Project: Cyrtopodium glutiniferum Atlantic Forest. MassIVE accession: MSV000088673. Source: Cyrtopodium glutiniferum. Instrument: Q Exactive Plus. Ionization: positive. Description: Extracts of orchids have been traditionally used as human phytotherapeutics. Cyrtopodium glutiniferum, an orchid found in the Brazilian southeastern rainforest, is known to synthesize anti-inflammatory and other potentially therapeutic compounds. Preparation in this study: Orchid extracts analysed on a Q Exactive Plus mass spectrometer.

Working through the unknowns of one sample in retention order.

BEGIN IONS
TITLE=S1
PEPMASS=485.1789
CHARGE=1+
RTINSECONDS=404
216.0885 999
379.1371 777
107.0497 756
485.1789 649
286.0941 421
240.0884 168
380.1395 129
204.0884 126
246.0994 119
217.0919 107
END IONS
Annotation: By mass alone: 107.0497 C7H7O+. Formula: undetermined. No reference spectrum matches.

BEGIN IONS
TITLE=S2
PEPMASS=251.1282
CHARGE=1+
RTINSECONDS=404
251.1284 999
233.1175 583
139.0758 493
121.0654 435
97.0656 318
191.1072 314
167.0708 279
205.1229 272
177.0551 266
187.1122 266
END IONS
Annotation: Ion formula C14H19O4+; adduct and structure open.
Peak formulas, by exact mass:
251.1284 = C14H19O4+ (precursor)
205.1229 = C13H17O2+ loss of CH2O2
191.1072 = C12H15O2+ loss of C2H4O2
187.1122 = C13H15O+ loss of CH2O2 + H2O
177.0551 = C10H9O3+ loss of C4H10O
167.0708 = C9H11O3+ loss of C5H8O
139.0758 = C8H11O2+ loss of C6H8O2
121.0654 = C8H9O+ loss of C6H10O3
97.0656 = C6H9O+ loss of C8H10O3

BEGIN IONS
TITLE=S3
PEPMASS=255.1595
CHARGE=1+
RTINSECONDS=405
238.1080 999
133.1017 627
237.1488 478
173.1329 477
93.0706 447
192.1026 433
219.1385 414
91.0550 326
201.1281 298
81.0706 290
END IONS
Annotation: Ion C14H23O4+, likely [M+H]+ of C14H22O4; structure open.
Peak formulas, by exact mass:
219.1385 = C14H19O2+ loss of 2 H2O
201.1281 = C14H17O+ loss of 3 H2O
173.1329 = C13H17+ loss of CH6O4
133.1017 = C10H13+ loss of C4H10O4
93.0706 = C7H9+ loss of C7H14O4
91.0550 = C7H7+ loss of C7H16O4
81.0706 = C6H9+ loss of C8H14O4

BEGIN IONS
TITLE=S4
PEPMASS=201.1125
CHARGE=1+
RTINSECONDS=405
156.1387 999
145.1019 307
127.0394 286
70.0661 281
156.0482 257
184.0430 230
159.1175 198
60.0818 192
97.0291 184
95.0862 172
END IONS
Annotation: By mass alone: 127.0394 C6H7O3+, 97.0291 C5H5O2+, 95.0862 C7H11+. Formula: undetermined. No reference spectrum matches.

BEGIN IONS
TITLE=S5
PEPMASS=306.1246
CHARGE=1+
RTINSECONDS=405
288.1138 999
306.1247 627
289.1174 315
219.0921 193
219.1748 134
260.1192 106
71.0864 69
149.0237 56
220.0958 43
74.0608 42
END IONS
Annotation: Ion C18H16N3O2+, likely [M+H]+ of C18H15N3O2; structure open.
Peak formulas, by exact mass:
306.1247 = C18H16N3O2+ (precursor)
288.1138 = C18H14N3O+ loss of H2O
260.1192 = C17H14N3+ loss of CH2O2
219.0921 = C15H11N2+ loss of C3H5NO2
74.0608 = C3H8NO+

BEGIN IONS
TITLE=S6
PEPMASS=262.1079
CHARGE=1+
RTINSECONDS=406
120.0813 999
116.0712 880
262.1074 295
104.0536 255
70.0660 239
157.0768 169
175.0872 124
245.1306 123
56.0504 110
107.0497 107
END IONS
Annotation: Ion C14H16NO4+, likely [M+H]+ of C14H15NO4; structure open.
Peak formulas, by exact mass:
262.1074 = C14H16NO4+ (precursor)
120.0813 = C8H10N+ loss of C6H6O4
116.0712 = C5H10NO2+ loss of C9H6O2
107.0497 = C7H7O+ loss of C7H9NO3
70.0660 = C4H8N+ loss of C10H8O4
56.0504 = C3H6N+

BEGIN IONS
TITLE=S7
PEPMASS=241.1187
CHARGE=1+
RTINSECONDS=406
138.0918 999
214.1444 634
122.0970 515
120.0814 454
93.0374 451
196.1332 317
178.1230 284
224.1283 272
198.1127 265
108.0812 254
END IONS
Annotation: Ion formula probably C11H17N2O4+.
Peak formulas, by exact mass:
198.1127 = C10H16NO3+ loss of HNCO
138.0918 = C8H12NO+ loss of C3H5NO3
122.0970 = C8H12N+ loss of C3H5NO4
120.0814 = C8H10N+ loss of C3H7NO4
108.0812 = C7H10N+ loss of C4H7NO4

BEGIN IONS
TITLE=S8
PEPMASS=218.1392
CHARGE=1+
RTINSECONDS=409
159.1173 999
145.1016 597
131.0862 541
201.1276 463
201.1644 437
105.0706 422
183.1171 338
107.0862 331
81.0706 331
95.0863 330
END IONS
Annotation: By mass alone: 95.0863 C7H11+, 81.0706 C6H9+. Formula: undetermined. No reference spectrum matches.

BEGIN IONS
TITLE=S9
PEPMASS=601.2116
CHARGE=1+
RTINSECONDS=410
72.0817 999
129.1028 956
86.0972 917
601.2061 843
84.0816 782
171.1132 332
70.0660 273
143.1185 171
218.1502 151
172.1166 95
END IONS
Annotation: By mass alone: 143.1185 C7H15N2O+, 129.1028 C6H13N2O+, 86.0972 C5H12N+, 84.0816 C5H10N+, 72.0817 C4H10N+. Often a marker: 86.0972 (leucine or isoleucine immonium), 84.0816 (lysine or pipecolate immonium); isomers are possible. Formula: undetermined. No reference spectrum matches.

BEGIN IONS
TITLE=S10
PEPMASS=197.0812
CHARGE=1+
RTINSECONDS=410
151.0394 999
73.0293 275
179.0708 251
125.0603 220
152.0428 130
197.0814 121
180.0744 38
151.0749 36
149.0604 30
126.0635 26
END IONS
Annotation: Tentatively beta-Hydroxypropiovanillone, COc1cc(C(=O)CCO)ccc1O or a related isomer (C10H12O4, [M+H]+). Class: Organooxygen compounds.
Ranked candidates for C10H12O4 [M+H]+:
beta-Hydroxypropiovanillone, COc1cc(C(=O)CCO)ccc1O: 34%
3-hydroxy-1-(3-hydroxy-4-methoxyphenyl)propan-1-one, COc1ccc(C(=O)CCO)cc1O: 3%
none of these: 63%
Peak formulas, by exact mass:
197.0814 = C10H13O4+ (precursor)
179.0708 = C10H11O3+ loss of H2O
151.0394 = C8H7O3+ loss of C2H6O
125.0603 = C7H9O2+ loss of C3H4O2
73.0293 = C3H5O2+ loss of C7H8O2

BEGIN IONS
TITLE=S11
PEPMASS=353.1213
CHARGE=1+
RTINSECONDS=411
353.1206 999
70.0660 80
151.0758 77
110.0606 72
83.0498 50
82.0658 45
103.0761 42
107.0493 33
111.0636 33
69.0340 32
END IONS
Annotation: By mass alone: 110.0606 C6H8NO+, 107.0493 C7H7O+, 103.0761 C5H11O2+, 83.0498 C5H7O+, 82.0658 C5H8N+, 70.0660 C4H8N+, 69.0340 C4H5O+. Often a marker: 70.0660 (proline immonium); isomers are possible. Formula: undetermined. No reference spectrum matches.

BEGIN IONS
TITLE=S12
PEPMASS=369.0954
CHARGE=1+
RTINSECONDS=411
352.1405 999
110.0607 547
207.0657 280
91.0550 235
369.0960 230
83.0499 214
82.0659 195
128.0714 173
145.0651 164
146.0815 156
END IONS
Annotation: Reads as metal adduct ion.

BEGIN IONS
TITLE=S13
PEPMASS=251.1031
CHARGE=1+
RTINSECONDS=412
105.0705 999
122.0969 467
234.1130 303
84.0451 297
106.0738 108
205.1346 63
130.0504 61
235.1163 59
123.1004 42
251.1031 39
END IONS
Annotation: Ion formula probably C12H15N2O4+.
Peak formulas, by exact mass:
251.1031 = C12H15N2O4+ (precursor)
130.0504 = C5H8NO3+ loss of C7H7NO
122.0969 = C8H12N+ loss of C4H3NO4
105.0705 = C8H9+ loss of C4H6N2O4
84.0451 = C4H6NO+ loss of C8H9NO3

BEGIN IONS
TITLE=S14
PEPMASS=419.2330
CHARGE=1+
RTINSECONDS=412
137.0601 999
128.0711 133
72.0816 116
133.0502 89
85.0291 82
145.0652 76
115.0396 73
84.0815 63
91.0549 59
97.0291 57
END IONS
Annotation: By mass alone: 145.0652 C10H9O+, 133.0502 C5H9O4+, 128.0711 C6H10NO2+, 115.0396 C5H7O3+, 97.0291 C5H5O2+, 91.0549 C7H7+, 85.0291 C4H5O2+, 84.0815 C5H10N+, 72.0816 C4H10N+. Candidate ion formulas, none certain: C18H35N4O5S+, score 0.10. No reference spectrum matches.

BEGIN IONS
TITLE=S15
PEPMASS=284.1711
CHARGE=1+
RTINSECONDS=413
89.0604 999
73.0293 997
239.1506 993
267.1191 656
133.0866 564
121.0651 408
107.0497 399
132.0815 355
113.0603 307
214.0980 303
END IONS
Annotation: Ion formula probably C11H26NO7+.
Peak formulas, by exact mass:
239.1506 = C10H23O6+ loss of CH3NO
133.0866 = C6H13O3+ loss of C5H13NO4
132.0815 = C9H10N+ loss of C2H16O7
121.0651 = C8H9O+ loss of C3H17NO6
113.0603 = C6H9O2+ loss of C5H17NO5
107.0497 = C7H7O+ loss of C4H19NO6
89.0604 = C4H9O2+ loss of C7H17NO5
73.0293 = C3H5O2+

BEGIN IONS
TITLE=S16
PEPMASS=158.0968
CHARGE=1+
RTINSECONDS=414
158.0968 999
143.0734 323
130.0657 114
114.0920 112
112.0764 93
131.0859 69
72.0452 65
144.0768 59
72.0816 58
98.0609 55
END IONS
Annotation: Ion formula C11H12N+; adduct and structure open. May be an in-source fragment.

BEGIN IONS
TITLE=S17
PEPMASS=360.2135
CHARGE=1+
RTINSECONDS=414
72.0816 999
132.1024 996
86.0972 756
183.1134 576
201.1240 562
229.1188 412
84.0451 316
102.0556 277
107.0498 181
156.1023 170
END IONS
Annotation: Tentatively Glu-Val-Leu, CC(C)CC(NC(=O)C(NC(=O)C(N)CCC(=O)O)C(C)C)C(=O)O or a related isomer (C16H29N3O6, [M+H]+).
Ranked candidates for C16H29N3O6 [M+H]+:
Glu-Val-Leu, CC(C)CC(NC(=O)C(NC(=O)C(N)CCC(=O)O)C(C)C)C(=O)O: 30%
Glu-Val-Ile, CCC(C)C(NC(=O)C(NC(=O)C(N)CCC(=O)O)C(C)C)C(=O)O: 5%
none of these: 65%
Peak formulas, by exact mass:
229.1188 = C10H17N2O4+ loss of C6H13NO2
201.1240 = C9H17N2O3+ loss of C7H13NO3
183.1134 = C9H15N2O2+ loss of C7H15NO4
156.1023 = C8H14NO2+
132.1024 = C6H14NO2+
107.0498 = C7H7O+
102.0556 = C4H8NO2+
86.0972 = C5H12N+
84.0451 = C4H6NO+
72.0816 = C4H10N+

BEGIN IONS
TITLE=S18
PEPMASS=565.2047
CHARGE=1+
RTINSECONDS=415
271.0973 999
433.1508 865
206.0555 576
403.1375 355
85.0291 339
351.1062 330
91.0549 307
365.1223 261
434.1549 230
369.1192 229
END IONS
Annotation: By mass alone: 91.0549 C7H7+, 85.0291 C4H5O2+. Often a marker: 91.0549 (benzyl or tropylium); isomers are possible. Formula: undetermined. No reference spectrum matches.

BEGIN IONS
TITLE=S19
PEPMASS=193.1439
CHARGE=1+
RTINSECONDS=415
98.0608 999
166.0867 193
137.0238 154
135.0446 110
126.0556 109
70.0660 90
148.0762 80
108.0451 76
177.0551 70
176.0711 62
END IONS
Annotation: By mass alone: 70.0660 C4H8N+. Formula: undetermined. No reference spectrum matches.

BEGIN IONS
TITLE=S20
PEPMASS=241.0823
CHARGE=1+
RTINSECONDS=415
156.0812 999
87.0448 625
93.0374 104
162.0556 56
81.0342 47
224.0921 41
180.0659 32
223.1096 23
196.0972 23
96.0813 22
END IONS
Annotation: By mass alone: 87.0448 C4H7O2+. Formula: undetermined. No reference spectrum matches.

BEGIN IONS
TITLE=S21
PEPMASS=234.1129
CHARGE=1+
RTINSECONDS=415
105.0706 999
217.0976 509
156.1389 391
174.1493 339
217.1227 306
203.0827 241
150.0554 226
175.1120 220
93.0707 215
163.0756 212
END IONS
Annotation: Ion formula probably C13H16NO3+.
Peak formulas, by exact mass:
175.1120 = C12H15O+ loss of CHNO2
163.0756 = C10H11O2+ loss of C3H5NO
150.0554 = C8H8NO2+ loss of C5H8O
105.0706 = C8H9+ loss of C5H7NO3
93.0707 = C7H9+ loss of C6H7NO3

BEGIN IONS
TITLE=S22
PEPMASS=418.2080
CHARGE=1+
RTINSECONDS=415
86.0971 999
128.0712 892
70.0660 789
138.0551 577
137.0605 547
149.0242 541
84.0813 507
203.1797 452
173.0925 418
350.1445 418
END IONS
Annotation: Ion formula probably C19H32NO9+.
Peak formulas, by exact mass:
203.1797 = C15H23+
149.0242 = C8H5O3+
138.0551 = C7H8NO2+
137.0605 = C8H9O2+
128.0712 = C6H10NO2+
86.0971 = C5H12N+
84.0813 = C5H10N+
70.0660 = C4H8N+

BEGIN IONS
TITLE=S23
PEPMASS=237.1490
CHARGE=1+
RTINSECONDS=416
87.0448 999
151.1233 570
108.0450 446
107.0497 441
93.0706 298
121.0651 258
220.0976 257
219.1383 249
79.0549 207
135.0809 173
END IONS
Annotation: Precursor loses H2O to 219.1383. By mass alone: 135.0809 C9H11O+, 121.0651 C8H9O+, 107.0497 C7H7O+, 93.0706 C7H9+, 87.0448 C4H7O2+, 79.0549 C6H7+. Formula: undetermined. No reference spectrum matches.

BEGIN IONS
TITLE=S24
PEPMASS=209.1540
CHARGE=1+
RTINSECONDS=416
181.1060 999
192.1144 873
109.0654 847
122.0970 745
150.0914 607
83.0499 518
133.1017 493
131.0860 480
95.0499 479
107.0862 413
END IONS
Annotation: Ion formula C13H21O2+; adduct and structure open. May be an in-source fragment.
Peak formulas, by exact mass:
133.1017 = C10H13+ loss of C3H8O2
131.0860 = C10H11+ loss of C3H10O2
109.0654 = C7H9O+ loss of C6H12O
107.0862 = C8H11+ loss of C5H10O2
95.0499 = C6H7O+ loss of C7H14O
83.0499 = C5H7O+ loss of C8H14O

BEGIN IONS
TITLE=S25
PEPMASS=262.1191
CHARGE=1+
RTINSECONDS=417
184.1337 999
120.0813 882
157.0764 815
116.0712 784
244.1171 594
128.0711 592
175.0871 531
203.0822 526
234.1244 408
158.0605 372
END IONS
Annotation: Ion formula probably C13H16N3O3+.
Peak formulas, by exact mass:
234.1244 = C12H16N3O2+ loss of CO
203.0822 = C11H11N2O2+ loss of C2H5NO
175.0871 = C10H11N2O+ loss of C3H5NO2
158.0605 = C10H8NO+ loss of C3H8N2O2
157.0764 = C10H9N2+ loss of C3H7NO3
128.0711 = C6H10NO2+ loss of C7H6N2O
120.0813 = C8H10N+ loss of C5H6N2O3
116.0712 = C5H10NO2+ loss of C8H6N2O

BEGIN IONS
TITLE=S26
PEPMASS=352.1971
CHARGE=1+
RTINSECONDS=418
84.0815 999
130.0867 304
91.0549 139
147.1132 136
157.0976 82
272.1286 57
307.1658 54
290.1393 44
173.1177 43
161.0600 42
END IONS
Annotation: Candidate ion formulas, none certain: C15H30NO8+, score 0.68. If C15H30NO8+: main product ions: 173.1177 C9H17O3+, 161.0600 C10H9O2+, 91.0549 C7H7+. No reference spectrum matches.

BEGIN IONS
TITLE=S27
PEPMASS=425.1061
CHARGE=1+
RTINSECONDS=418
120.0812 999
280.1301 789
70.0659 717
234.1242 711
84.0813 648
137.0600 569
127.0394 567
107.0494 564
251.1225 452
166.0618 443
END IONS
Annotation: By mass alone: 127.0394 C6H7O3+, 120.0812 C8H10N+, 107.0494 C7H7O+, 84.0813 C5H10N+, 70.0659 C4H8N+. Often a marker: 120.0812 (phenylalanine immonium), 84.0813 (lysine or pipecolate immonium), 70.0659 (proline immonium); isomers are possible. Formula: undetermined. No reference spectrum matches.

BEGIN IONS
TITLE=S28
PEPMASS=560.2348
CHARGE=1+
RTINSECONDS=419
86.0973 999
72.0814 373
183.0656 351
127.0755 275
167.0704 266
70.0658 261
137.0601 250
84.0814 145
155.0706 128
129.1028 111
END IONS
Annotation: Ion formula C25H38NO13+; adduct and structure open. This scan alone may not settle the call.
Peak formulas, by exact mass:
183.0656 = C9H11O4+
167.0704 = C9H11O3+
155.0706 = C8H11O3+
137.0601 = C8H9O2+
127.0755 = C7H11O2+

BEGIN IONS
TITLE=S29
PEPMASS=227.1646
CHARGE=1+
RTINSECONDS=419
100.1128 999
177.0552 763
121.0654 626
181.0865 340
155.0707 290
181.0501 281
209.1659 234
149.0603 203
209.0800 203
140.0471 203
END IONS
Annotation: Ion formula probably C13H23O3+. Much of the strong signal is not assigned to this ion.

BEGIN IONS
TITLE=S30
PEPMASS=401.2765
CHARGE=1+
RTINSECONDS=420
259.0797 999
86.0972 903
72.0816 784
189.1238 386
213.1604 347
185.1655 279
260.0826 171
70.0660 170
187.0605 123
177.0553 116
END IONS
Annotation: Ion formula C19H37N4O5+; adduct and structure open.
Peak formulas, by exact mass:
213.1604 = C11H21N2O2+ loss of C8H16N2O3
189.1238 = C8H17N2O3+
187.0605 = C8H11O5+
185.1655 = C10H21N2O+
177.0553 = C10H9O3+
86.0972 = C5H12N+
72.0816 = C4H10N+
70.0660 = C4H8N+

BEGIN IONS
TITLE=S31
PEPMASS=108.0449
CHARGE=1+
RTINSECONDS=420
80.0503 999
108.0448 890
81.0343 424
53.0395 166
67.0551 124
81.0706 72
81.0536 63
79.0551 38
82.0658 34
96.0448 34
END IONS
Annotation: Precursor loses HCN to 81.0343, CO to 80.0503. Candidate ion formulas, none certain: C6H6NO+, score 0.60. If C6H6NO+: main product ions: 81.0343 C5H5O+, 80.0503 C5H6N+, 53.0395 C4H5+. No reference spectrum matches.

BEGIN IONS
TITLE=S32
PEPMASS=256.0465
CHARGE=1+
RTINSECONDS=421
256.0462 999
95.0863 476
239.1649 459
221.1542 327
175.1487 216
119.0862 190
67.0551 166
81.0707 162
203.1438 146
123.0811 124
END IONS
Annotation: Formula: undetermined. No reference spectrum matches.

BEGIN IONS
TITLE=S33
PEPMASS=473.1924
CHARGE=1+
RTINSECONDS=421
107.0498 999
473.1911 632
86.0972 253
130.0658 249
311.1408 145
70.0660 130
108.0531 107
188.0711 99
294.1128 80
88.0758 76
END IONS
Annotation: Precursor loses C6H10O5 to 311.1408. By mass alone: 130.0658 C9H8N+, 107.0498 C7H7O+, 88.0758 C4H10NO+, 86.0972 C5H12N+, 70.0660 C4H8N+. Often a marker: 130.0658 (indole methylene), 86.0972 (leucine or isoleucine immonium); isomers are possible. Formula: undetermined. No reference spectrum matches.

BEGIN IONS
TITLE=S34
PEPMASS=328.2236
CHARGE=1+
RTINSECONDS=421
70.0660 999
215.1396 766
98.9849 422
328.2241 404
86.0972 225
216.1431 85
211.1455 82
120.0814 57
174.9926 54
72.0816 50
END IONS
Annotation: Tentatively CCC(C)C(NC(=O)C1CCCN1C(=O)C(N)C(C)C)C(=O)O or a related isomer (C16H29N3O4, [M+H]+).
Ranked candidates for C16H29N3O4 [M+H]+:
Ile-Pro-Val, CCC(C)C(N)C(=O)N1CCCC1C(=O)NC(C(=O)O)C(C)C: 28%
Leu-Pro-Val, CC(C)CC(N)C(=O)N1CCCC1C(=O)NC(C(=O)O)C(C)C: 10%
CCC(C)C(NC(=O)C1CCCN1C(=O)C(N)C(C)C)C(=O)O: 3%
none of these: 59%
Peak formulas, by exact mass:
328.2241 = C16H30N3O4+ (precursor)
215.1396 = C10H19N2O3+ loss of C6H11NO
211.1455 = C11H19N2O2+ loss of C5H11NO2
120.0814 = C8H10N+
86.0972 = C5H12N+
72.0816 = C4H10N+
70.0660 = C4H8N+
